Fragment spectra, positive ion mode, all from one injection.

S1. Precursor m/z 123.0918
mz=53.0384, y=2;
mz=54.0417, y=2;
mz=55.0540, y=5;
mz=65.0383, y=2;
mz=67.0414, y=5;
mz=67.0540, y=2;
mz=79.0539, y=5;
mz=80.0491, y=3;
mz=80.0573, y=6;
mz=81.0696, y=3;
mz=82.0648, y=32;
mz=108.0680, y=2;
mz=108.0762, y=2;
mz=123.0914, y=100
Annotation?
Tentative formulas, best first: C7H11N2+ 0.89. The first would be C7H10N2 as [M+H]+. If C7H11N2+: peaks explained: 82.0648 C5H8N+, 81.0696 C6H9+, 80.0491 C5H6N+, 79.0539 C6H7+, 67.0540 C5H7+, 65.0383 C5H5+, 55.0540 C4H7+, 53.0384 C4H5+. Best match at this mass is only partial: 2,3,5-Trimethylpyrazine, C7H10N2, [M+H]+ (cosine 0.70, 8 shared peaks). RT = 16.9 min

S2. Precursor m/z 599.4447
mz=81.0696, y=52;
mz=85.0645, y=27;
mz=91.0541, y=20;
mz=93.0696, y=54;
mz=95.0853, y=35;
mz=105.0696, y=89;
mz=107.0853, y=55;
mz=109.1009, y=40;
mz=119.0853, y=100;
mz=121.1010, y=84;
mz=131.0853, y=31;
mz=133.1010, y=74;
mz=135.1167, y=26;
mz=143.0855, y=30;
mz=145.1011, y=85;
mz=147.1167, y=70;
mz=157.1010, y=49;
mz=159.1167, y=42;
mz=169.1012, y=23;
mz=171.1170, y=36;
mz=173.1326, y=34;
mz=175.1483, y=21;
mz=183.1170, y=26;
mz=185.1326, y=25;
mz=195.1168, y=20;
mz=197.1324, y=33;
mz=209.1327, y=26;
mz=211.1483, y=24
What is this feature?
Tentative formulas, best first: C41H59O3+ 0.51; C34H64O6P+ 0.21. The first would be C41H58O3 as [M+H]+. If C41H59O3+: assigned ions: 211.1483 C16H19+, 209.1327 C16H17+, 197.1324 C15H17+, 195.1168 C15H15+, 185.1326 C14H17+, 183.1170 C14H15+, 175.1483 C13H19+, 173.1326 C13H17+, 171.1170 C13H15+, 169.1012 C13H13+, 159.1167 C12H15+, 157.1010 C12H13+, 147.1167 C11H15+, 145.1011 C11H13+, 143.0855 C11H11+, 135.1167 C10H15+, 133.1010 C10H13+, 131.0853 C10H11+, 121.1010 C9H13+, 119.0853 C9H11+, 109.1009 C8H13+, 107.0853 C8H11+, 105.0696 C8H9+, 95.0853 C7H11+, 93.0696 C7H9+, 91.0541 C7H7+, 85.0645 C5H9O+, 81.0696 C6H9+. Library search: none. RT = 16.8 min

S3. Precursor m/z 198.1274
mz=55.0544, y=16, annotation=C4H7+;
mz=57.0699, y=6, annotation=C4H9+;
mz=58.9712, y=4;
mz=60.0444, y=7;
mz=67.0544, y=8, annotation=C5H7+;
mz=69.0700, y=8, annotation=C5H9+;
mz=78.0340, y=5, annotation=C5H4N+;
mz=79.0542, y=10, annotation=C6H7+;
mz=81.0698, y=6, annotation=C6H9+;
mz=86.0594, y=5;
mz=91.0538, y=5, annotation=C7H7+;
mz=93.0573, y=5, annotation=C6H7N+•;
mz=93.0699, y=10, annotation=C7H9+;
mz=96.0443, y=9;
mz=106.0652, y=5, annotation=C7H8N+;
mz=110.0607, y=13;
mz=138.0912, y=6;
mz=143.1264, y=4;
mz=182.0982, y=12;
mz=183.1058, y=8;
mz=198.1288, y=100, annotation=C14H16N+ (precursor)
Identity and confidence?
Tentative composition C14H16N+. RT = 17.1 min

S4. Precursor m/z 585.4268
mz=81.0697, y=45, annotation=C6H9+;
mz=89.0594, y=30;
mz=93.0696, y=67, annotation=C7H9+;
mz=95.0853, y=38, annotation=C7H11+;
mz=105.0696, y=71, annotation=C8H9+;
mz=107.0853, y=59, annotation=C8H11+;
mz=109.1009, y=44, annotation=C8H13+;
mz=119.0854, y=100, annotation=C9H11+;
mz=121.1010, y=87, annotation=C9H13+;
mz=123.0803, y=28, annotation=C8H11O+;
mz=131.0854, y=30, annotation=C10H11+;
mz=133.1010, y=72, annotation=C10H13+;
mz=135.1165, y=21, annotation=C10H15+;
mz=143.0855, y=34, annotation=C11H11+;
mz=145.1011, y=100, annotation=C11H13+;
mz=147.1167, y=46, annotation=C11H15+;
mz=157.1010, y=65, annotation=C12H13+;
mz=159.1166, y=45, annotation=C12H15+;
mz=160.0879, y=40, annotation=C11H12O+•;
mz=167.1069, y=58, annotation=C10H15O2+;
mz=169.1011, y=24, annotation=C13H13+;
mz=171.1168, y=40, annotation=C13H15+;
mz=173.1326, y=32, annotation=C13H17+;
mz=183.1170, y=26, annotation=C14H15+;
mz=185.1325, y=24, annotation=C14H17+;
mz=197.1324, y=39, annotation=C15H17+;
mz=209.1324, y=25, annotation=C16H17+;
mz=211.1479, y=21, annotation=C16H19+
What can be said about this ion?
[M+H]+ of C40H56O3; probably Antheraxanthin, CC(C=CC=C(C)C=CC1=C(C)CC(O)CC1(C)C)=CC=CC=C(C)C=CC=C(C)C=CC12OC1(C)CC(O)CC2(C)C or a near isomer. Likely class: Prenol lipids. RT = 16.8 min.
Candidates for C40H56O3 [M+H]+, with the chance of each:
- Antheraxanthin, CC(C=CC=C(C)C=CC1=C(C)CC(O)CC1(C)C)=CC=CC=C(C)C=CC=C(C)C=CC12OC1(C)CC(O)CC2(C)C 0.26
- Flavoxanthin, CC(C=CC=C(C)C=CC1C(C)=CC(O)CC1(C)C)=CC=CC=C(C)C=CC=C(C)C1C=C2C(C)(C)CC(O)CC2(C)O1 0.14
- CC(C=CC=C(C)C=CC1C(C)=CC(O)CC1(C)C)=CC=CC=C(C)C=CC=C(C)C=CC1(O)C(C)=CC(O)CC1(C)C 0.07
- none of these 0.53

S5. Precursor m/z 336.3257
mz=67.0538, y=6, annotation=C5H7+;
mz=69.0694, y=11, annotation=C5H9+;
mz=70.0647, y=4, annotation=C4H8N+;
mz=71.0852, y=2, annotation=C5H11+;
mz=72.0803, y=54, annotation=C4H10N+;
mz=81.0694, y=8, annotation=C6H9+;
mz=83.0850, y=10, annotation=C6H11+;
mz=89.0592, y=6;
mz=93.0693, y=3, annotation=C7H9+;
mz=95.0851, y=8, annotation=C7H11+;
mz=97.1007, y=6, annotation=C7H13+;
mz=98.0596, y=11, annotation=C5H8NO+;
mz=109.1007, y=3, annotation=C8H13+;
mz=121.1003, y=3, annotation=C9H13+;
mz=126.0908, y=4, annotation=C7H12NO+;
mz=135.1167, y=2, annotation=C10H15+;
mz=336.3255, y=100, annotation=C22H42NO+ (precursor)
Which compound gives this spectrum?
C22H42NO+; most likely C22H41NO as [M+H]+. No structure assigned. Likely class: Pyrrolidines. RT = 17.0 min

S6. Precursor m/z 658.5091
mz=79.0541, y=5, annotation=C6H7+;
mz=81.0698, y=4, annotation=C6H9+;
mz=87.0440, y=8, annotation=C4H7O2+;
mz=89.0594, y=100, annotation=C4H9O2+;
mz=90.0628, y=15;
mz=93.0703, y=5, annotation=C7H9+;
mz=107.0853, y=6, annotation=C8H11+;
mz=109.1009, y=10, annotation=C8H13+;
mz=111.0791, y=4;
mz=119.0855, y=7, annotation=C9H11+;
mz=131.0696, y=5, annotation=C6H11O3+;
mz=133.0858, y=46, annotation=C6H13O3+;
mz=134.0888, y=8;
mz=155.1061, y=4, annotation=C9H15O2+;
mz=177.1113, y=5, annotation=C8H17O4+
What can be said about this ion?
C33H72NO11+; most likely C33H68O11 as [M+NH4]+. No structure assigned. Likely class: Organooxygen compounds. RT = 16.8 min.
Candidates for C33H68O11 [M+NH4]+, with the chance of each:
- C13-Alcohol-10-ethoxylate, CCCCCCCCCCCCCOCCOCCOCCOCCOCCOCCOCCOCCOCCOCCO 0.22
- CCCCCCCCCCCC(C)OCCOCCOCCOCCOCCOCCOCCOCCOCCOCCO 0.20
- CC(C)CCCCCCCCCCOCCOCCOCCOCCOCCOCCOCCOCCOCCOCCO 0.05
- none of these 0.53

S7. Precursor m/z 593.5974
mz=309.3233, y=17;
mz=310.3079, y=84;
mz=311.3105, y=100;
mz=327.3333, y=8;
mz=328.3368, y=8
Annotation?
Ion formula C38H77N2O2+; adduct and structure open. This scan alone may not settle the call. Some main peaks are unassigned, so the spectrum may be mixed. RT = 16.9 min

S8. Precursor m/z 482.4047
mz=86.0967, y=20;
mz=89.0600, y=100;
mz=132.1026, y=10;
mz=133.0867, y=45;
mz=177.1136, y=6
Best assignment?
C25H56NO7+; most likely C25H52O7 as [M+NH4]+. No structure assigned. Likely class: Organooxygen compounds. RT = 17.0 min.
Candidates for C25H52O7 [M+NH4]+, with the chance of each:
- CCCCCCCCCCCCCOCCOCCOCCOCCOCCOCCO 0.27
- CCCCCCCCCCCC(C)OCCOCCOCCOCCOCCOCCO (in silico) 0.08
- none of these 0.65

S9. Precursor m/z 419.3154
mz=71.0853, y=30, annotation=C5H11+;
mz=85.1009, y=12, annotation=C6H13+;
mz=149.0233, y=100, annotation=C8H5O3+
What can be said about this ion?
[M+H]+ of C26H42O4; probably Diisononyl phthalate, CC(C)CCCCCCOC(=O)c1ccccc1C(=O)OCCCCCCC(C)C or a near isomer. Likely class: Benzene and substituted derivatives. RT = 17.1 min.
Candidates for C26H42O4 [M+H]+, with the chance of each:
- Diisononyl phthalate, CC(C)CCCCCCOC(=O)c1ccccc1C(=O)OCCCCCCC(C)C 0.42
- Bis(3,5,5-trimethylhexyl) phthalate, CC(CCOC(=O)c1ccccc1C(=O)OCCC(C)CC(C)(C)C)CC(C)(C)C 0.09
- bis(2,4-dimethylheptyl) benzene-1,2-dicarboxylate, CCCC(C)CC(C)COC(=O)c1ccccc1C(=O)OCC(C)CC(C)CCC 0.05
- Dinonyl phthalate, CCCCCCCCCOC(=O)c1ccccc1C(=O)OCCCCCCCCC 0.04
- none of these 0.40

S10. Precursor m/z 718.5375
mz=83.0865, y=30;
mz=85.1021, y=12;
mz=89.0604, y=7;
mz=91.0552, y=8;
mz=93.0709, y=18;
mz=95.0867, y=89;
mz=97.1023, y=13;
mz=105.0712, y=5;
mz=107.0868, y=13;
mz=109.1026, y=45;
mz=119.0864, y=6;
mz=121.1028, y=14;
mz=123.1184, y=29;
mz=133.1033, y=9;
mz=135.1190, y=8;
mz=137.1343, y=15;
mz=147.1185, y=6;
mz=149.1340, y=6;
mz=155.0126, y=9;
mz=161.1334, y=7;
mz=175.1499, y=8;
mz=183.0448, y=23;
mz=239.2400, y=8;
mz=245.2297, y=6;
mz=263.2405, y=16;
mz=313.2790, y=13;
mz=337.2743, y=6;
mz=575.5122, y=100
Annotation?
Tentative composition C39H77NO8P+. RT = 17.0 min

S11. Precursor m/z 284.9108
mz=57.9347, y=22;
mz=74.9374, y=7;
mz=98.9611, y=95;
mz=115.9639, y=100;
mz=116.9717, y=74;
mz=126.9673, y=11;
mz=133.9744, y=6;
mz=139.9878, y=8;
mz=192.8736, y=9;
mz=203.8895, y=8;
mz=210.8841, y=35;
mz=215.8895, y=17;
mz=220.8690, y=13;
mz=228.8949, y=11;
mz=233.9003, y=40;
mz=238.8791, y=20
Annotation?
Likely inorganic or metal-containing ion. RT = 16.9 min

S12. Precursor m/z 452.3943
mz=89.0594, y=100;
mz=90.0626, y=21;
mz=121.9351, y=4;
mz=131.1658, y=4;
mz=133.0858, y=38;
mz=134.0892, y=9;
mz=178.1162, y=5;
mz=187.0366, y=36;
mz=239.1485, y=5, annotation=C10H23O6+;
mz=240.1526, y=7;
mz=268.7861, y=5;
mz=292.1466, y=6
Annotation?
Tentative composition C24H54NO6+. RT = 17.1 min

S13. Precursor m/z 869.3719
mz=91.0546, y=23, annotation=C7H7+;
mz=119.0861, y=100, annotation=C9H11+;
mz=223.0539, y=12;
mz=226.9886, y=5;
mz=263.0848, y=18, annotation=C21H11+;
mz=277.1614, y=5;
mz=315.1173, y=4, annotation=C25H15+;
mz=341.1333, y=14;
mz=381.1643, y=6, annotation=C30H21+;
mz=395.2410, y=5;
mz=555.1750, y=7
Which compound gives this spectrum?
C53H59O7P2+; most likely C53H58O7P2 as [M+H]+. No structure assigned. RT = 17.0 min.
Candidates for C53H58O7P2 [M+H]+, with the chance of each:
- CC(C)(c1ccccc1)c1ccc(OP2OCC3(CO2)COP(=O)(Oc2ccc(C(C)(C)c4ccccc4)cc2C(C)(C)c2ccccc2)OC3)c(C(C)(C)c2ccccc2)c1 (in silico) 0.15
- none of these 0.85

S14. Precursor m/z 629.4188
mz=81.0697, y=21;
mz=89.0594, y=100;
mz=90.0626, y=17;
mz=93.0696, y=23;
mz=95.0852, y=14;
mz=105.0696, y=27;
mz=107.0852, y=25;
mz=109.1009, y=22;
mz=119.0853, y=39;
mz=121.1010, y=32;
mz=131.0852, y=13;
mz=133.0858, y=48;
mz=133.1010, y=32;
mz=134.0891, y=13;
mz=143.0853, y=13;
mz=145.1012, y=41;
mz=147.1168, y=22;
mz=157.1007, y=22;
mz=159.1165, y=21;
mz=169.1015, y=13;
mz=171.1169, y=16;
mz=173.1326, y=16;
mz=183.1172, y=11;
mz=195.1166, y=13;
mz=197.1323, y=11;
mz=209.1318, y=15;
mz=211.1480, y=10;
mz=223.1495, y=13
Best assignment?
Low-mass fragments fit 173.1326 C13H17+, 171.1169 C13H15+, 169.1015 C13H13+, 159.1165 C12H15+, 157.1007 C12H13+, 147.1168 C11H15+, 145.1012 C11H13+, 143.0853 C11H11+, 133.1010 C10H13+, 133.0858 C6H13O3+, 131.0852 C10H11+, 121.1010 C9H13+, 119.0853 C9H11+, 109.1009 C8H13+, 107.0852 C8H11+, 105.0696 C8H9+, 95.0852 C7H11+, 93.0696 C7H9+, 89.0594 C4H9O2+, 81.0697 C6H9+. Commonly read as 133.0858 (polyethylene glycol unit), 89.0594 (polyethylene glycol unit), though other structures fit. Tentative formulas, best first: C34H62O8P+ 0.27. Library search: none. RT = 16.8 min

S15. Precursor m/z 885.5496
mz=473.1963, y=5;
mz=474.2006, y=8, annotation=C27H28N3O5+;
mz=475.2087, y=5;
mz=519.2368, y=8, annotation=C32H31N4O3+;
mz=533.2185, y=7, annotation=C32H29N4O4+;
mz=534.2207, y=10;
mz=545.2163, y=11, annotation=C33H29N4O4+;
mz=546.2205, y=20;
mz=547.2325, y=100, annotation=C33H31N4O4+;
mz=548.2357, y=11;
mz=579.2584, y=13, annotation=C34H35N4O5+;
mz=605.2381, y=6, annotation=C35H33N4O6+;
mz=606.2441, y=28, annotation=C35H34N4O6+•;
mz=607.2527, y=45, annotation=C35H35N4O6+
What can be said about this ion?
Tentative composition C55H73N4O6+. RT = 17.4 min.
Candidates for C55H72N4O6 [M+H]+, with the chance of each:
- Pheophytin-b, C=Cc1c(C)c2cc3nc(c4c5[nH]c(cc6nc(cc1[nH]2)C(C=O)=C6CC)c(C)c5C(=O)C4C(=O)OC)C(CCC(=O)OCC=C(C)CCCC(C)CCCC(C)CCCC(C)C)C3C 0.11
- C=CC1=C(C)C2=NC1=CC1=NC(=CC3=NC4=C(C5=NC(=C2)C(C)C5CCC(=O)OCC=C(C)CCCC(C)CCCC(C)CCCC(C)C)C(O)(C(=O)OC)C(=O)C4=C3C)C(CC)=C1C 0.11
- none of these 0.78

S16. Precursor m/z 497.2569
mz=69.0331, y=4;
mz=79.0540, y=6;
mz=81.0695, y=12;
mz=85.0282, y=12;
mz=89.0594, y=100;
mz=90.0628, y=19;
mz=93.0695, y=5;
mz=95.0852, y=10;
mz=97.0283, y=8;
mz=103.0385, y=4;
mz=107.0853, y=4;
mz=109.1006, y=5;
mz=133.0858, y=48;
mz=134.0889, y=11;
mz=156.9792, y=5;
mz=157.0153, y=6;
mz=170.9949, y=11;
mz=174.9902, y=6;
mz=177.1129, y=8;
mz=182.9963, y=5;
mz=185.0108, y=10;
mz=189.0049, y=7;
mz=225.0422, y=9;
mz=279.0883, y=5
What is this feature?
Low-mass fragments fit 133.0858 C6H13O3+, 97.0283 C5H5O2+, 95.0852 C7H11+, 89.0594 C4H9O2+, 85.0282 C4H5O2+, 81.0695 C6H9+, 79.0540 C6H7+. Commonly read as 133.0858 (polyethylene glycol unit), 89.0594 (polyethylene glycol unit), though other structures fit. No formula scored well. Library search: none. RT = 16.8 min

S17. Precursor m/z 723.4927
mz=93.0710, y=5;
mz=95.0873, y=22;
mz=107.0871, y=4;
mz=109.1031, y=9;
mz=121.1030, y=6;
mz=123.1182, y=6;
mz=135.1198, y=4;
mz=149.0005, y=100, annotation=C4H6O4P+;
mz=467.2605, y=6;
mz=575.5159, y=12;
mz=597.4982, y=13
What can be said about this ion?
Tentative composition C39H73NaO8P+. Another ion of the same compound would help confirm this. RT = 17.2 min

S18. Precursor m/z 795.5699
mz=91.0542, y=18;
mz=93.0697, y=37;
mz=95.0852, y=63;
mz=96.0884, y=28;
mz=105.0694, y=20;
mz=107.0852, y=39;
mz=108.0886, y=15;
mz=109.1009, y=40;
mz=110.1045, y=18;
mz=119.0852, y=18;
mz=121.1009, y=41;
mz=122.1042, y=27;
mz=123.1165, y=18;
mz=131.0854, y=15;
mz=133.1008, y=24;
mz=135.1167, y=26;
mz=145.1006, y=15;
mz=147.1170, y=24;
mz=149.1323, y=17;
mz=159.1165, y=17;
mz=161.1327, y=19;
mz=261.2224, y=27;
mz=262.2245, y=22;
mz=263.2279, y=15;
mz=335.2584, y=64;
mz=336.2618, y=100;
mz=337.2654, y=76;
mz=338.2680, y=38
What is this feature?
Low-mass fragments fit 161.1327 C12H17+, 159.1165 C12H15+, 149.1323 C11H17+, 147.1170 C11H15+, 145.1006 C11H13+, 135.1167 C10H15+, 133.1008 C10H13+, 131.0854 C10H11+, 123.1165 C9H15+, 121.1009 C9H13+, 119.0852 C9H11+, 109.1009 C8H13+, 107.0852 C8H11+, 105.0694 C8H9+, 95.0852 C7H11+, 93.0697 C7H9+, 91.0542 C7H7+. Commonly read as 91.0542 (benzyl or tropylium), though other structures fit. No formula scored well. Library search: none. RT = 17.3 min

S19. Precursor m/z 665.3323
mz=89.0590, y=12;
mz=133.0856, y=6;
mz=439.2021, y=5, annotation=C28H27N2O3+;
mz=440.2072, y=10, annotation=C25H30NO6+;
mz=441.2087, y=10;
mz=459.2187, y=6;
mz=473.2316, y=9;
mz=496.2677, y=15, annotation=C29H38NO6+;
mz=497.2726, y=24;
mz=503.2409, y=6, annotation=C31H35O6+;
mz=549.2877, y=10;
mz=559.2696, y=100, annotation=C35H35N4O3+;
mz=577.2844, y=7;
mz=587.2654, y=17, annotation=C36H35N4O4+;
mz=619.2877, y=14
Annotation?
C39H45N4O6+; most likely C39H44N4O6 as [M+H]+. No structure assigned. Likely class: Tetrapyrroles and derivatives. This scan alone may not settle the call. RT = 16.9 min

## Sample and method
Organism: Piper
MS platform: Orbitrap ID-X
Study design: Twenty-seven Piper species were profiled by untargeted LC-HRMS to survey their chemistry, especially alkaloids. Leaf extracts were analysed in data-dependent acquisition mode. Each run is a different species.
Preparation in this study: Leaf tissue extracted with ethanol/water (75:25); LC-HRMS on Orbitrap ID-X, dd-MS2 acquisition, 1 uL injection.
Material: leaf
Method: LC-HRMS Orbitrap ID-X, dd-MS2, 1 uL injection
Extract: ethanol/water 75:25
Data set: Piper Plants LC-HRMS Screening
Tags: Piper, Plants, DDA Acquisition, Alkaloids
